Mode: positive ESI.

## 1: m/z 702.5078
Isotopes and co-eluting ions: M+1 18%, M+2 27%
89.060	266
331.695	164
395.466	154
561.487	999	C36H65O4+
Result: Ion formula probably C38H73NO8P+. This scan alone may not settle the call. Confidence 0.86. Retention time: 663 s. CE 30.

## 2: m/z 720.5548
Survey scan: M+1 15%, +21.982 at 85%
107.029	48
184.073	999	C5H15NO4P+
551.496	78
601.510	61
Result: C39H79NO8P+; most likely C39H78NO8P as [M+H]+. No structure assigned. Likely class: Glycerophospholipids. This scan alone may not settle the call. Confidence 0.84. Retention time: 659 s. CE 30.

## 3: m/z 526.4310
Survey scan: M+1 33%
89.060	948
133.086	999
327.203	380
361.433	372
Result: Ion formula probably C27H60NO8+. Confidence 0.62. Retention time: 663 s. CE 30.

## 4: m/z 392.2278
57.070	141	C4H9+
71.085	112	C5H11+
97.065	129	C6H9O+
149.023	999	C8H5O3+
150.026	468
167.034	135	C8H7O4+
Result: Ion formula probably C18H34NO8+. This spectrum alone may not be enough to confirm it. Confidence 0.73. The spectrum may be mixed. Retention time: 662 s. CE 30.

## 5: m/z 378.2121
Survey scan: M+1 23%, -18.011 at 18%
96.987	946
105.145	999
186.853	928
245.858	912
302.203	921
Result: Ion formula probably C17H32NO8+. This scan alone may not settle the call. Some main peaks are unassigned, so the spectrum may be mixed. Retention time: 662 s. CE 30.

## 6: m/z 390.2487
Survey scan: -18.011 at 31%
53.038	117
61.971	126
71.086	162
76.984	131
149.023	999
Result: By mass alone: 71.086 C5H11+, 53.038 C4H5+. Retention time: 661 s. CE 30.

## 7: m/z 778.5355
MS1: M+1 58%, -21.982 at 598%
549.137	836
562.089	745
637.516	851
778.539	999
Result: The ion is C42H78NNaO8P+. Another ion of the same compound would help confirm this. Retention time: 659 s. CE 30.

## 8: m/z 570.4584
89.060	999	C4H9O2+
133.086	846	C6H13O3+
177.112	485	C8H17O4+
219.193	339
235.193	377	C15H25NO+•
498.918	368
Result: Ion formula probably C29H64NO9+. Confidence 0.87. Retention time: 664 s. CE 30.

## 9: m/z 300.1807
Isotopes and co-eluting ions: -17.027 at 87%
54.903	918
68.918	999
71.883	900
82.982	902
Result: Ion formula probably C15H26NO5+. This scan alone may not settle the call. Some main peaks are unassigned, so the spectrum may be mixed. Retention time: 659 s. CE 30.

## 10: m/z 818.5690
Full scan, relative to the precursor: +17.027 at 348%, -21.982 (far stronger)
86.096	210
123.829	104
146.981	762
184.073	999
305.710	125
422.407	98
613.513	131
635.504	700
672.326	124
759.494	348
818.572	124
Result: Mass differences fit C3H9N to 759.494. By mass alone: 86.096 C5H12N+. Retention time: 662 s. CE 30.

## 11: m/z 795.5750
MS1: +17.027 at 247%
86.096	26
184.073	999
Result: Ion formula probably C45H81NO8P+. Retention time: 661 s. CE 30.

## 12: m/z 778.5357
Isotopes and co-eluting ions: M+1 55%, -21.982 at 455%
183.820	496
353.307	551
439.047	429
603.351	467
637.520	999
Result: Ion formula probably C44H77NO8P+. This scan alone may not settle the call. Retention time: 665 s. CE 30.

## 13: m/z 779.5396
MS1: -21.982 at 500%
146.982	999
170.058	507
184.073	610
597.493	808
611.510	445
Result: Ion formula probably C44H77NO8P+. What was isolated is the M+1 isotope of that ion. Retention time: 659 s. CE 30.

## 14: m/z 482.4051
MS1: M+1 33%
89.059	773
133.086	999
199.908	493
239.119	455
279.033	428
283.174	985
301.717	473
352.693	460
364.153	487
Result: The ion is C25H56NO7+. This scan alone may not settle the call. Some main peaks are unassigned, so the spectrum may be mixed. Retention time: 665 s. CE 30.

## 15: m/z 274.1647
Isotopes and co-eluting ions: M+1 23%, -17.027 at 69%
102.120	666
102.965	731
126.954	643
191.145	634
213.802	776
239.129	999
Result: The ion is C13H24NO5+. This scan alone may not settle the call. Some main peaks are unassigned, so the spectrum may be mixed. Retention time: 663 s. CE 30.

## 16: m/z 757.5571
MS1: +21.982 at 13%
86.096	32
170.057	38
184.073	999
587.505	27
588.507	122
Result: Tentatively PE-NMe2(20:3(5Z,8Z,11Z)/15:0), CCCCCCCCC=CCC=CCC=CCCCC(=O)OCC(COP(=O)(O)OCCN(C)C)OC(=O)CCCCCCCCCCCCCC or a related isomer (C42H78NO8P, [M+H]+). What was isolated is the M+1 isotope of that ion. Confidence 0.52. Retention time: 660 s. CE 30.

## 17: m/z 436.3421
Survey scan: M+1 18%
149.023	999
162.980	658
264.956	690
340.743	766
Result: Ion formula probably C26H46NO4+. Some main peaks are unassigned, so the spectrum may be mixed. Retention time: 660 s. CE 30.

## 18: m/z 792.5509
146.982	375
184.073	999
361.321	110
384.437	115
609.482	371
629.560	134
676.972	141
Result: Ion formula probably C45H79NO8P+. This scan alone may not settle the call. The spectrum may be mixed. Retention time: 662 s. CE 30.

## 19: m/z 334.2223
97.065	545	C6H9O+
99.044	686	C5H7O2+
101.060	726	C5H9O2+
112.142	548
113.059	999	C6H9O2+
120.947	657
123.081	806	C8H11O+
131.071	660	C6H11O3+
Result: Ion formula probably C16H32NO6+. Confidence 0.78. The spectrum may be mixed. Retention time: 659 s. CE 30.
Structure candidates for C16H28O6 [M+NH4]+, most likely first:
CCCCOC1C(C2COC(C)(C)O2)OC2OC(C)(C)OC21 (0.07)
ascr#15, CC(CCCCCC=CC(=O)O)OC1OC(C)C(O)CC1O (0.04)
CCOC(=O)C1CC1CCC(C)OC1OC(C)C(O)CC1O (0.04)
something else (0.85)

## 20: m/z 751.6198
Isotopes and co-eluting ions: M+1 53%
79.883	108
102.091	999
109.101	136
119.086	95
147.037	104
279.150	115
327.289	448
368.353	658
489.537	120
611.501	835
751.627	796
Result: By mass alone: 119.086 C9H11+, 109.101 C8H13+, 102.091 C5H12NO+. Retention time: 663 s. CE 30.

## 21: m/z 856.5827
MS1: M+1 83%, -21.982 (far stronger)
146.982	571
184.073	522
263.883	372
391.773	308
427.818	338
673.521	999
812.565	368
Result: The ion is C48H84NNaO8P+. This scan alone may not settle the call. Retention time: 659 s. CE 30.

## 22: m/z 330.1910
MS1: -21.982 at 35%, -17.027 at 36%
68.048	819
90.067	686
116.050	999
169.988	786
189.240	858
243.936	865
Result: Ion formula probably C16H28NO6+. This scan alone may not settle the call. Some main peaks are unassigned, so the spectrum may be mixed. Retention time: 664 s. CE 30.

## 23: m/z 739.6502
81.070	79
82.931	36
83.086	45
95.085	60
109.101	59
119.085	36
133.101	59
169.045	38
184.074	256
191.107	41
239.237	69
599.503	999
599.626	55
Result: By mass alone: 133.101 C10H13+, 109.101 C8H13+, 95.085 C7H11+, 81.070 C6H9+. Retention time: 664 s. CE 30.

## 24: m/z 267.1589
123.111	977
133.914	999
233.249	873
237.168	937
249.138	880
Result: The ion is C15H23O4+. This scan alone may not settle the call. Some main peaks are unassigned, so the spectrum may be mixed. Retention time: 663 s. CE 30.

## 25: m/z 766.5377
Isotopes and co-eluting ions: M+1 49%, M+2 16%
95.085	96	C7H11+
109.101	85	C8H13+
121.100	76	C9H13+
184.074	160	C5H15NO4P+
186.853	59
190.017	67
626.518	377
627.523	999
Result: C43H77NO8P+; most likely C43H76NO8P as [M+H]+. No structure assigned. Confidence 0.89. Retention time: 665 s. CE 30.

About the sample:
MS platform: Thermo Orbitrap ID-X Tribrid
Study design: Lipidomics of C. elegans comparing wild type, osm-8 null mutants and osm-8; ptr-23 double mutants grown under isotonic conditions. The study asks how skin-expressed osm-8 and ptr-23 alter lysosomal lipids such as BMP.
Method: positive mode lipidomics, C18
Run type: pooled QC
Run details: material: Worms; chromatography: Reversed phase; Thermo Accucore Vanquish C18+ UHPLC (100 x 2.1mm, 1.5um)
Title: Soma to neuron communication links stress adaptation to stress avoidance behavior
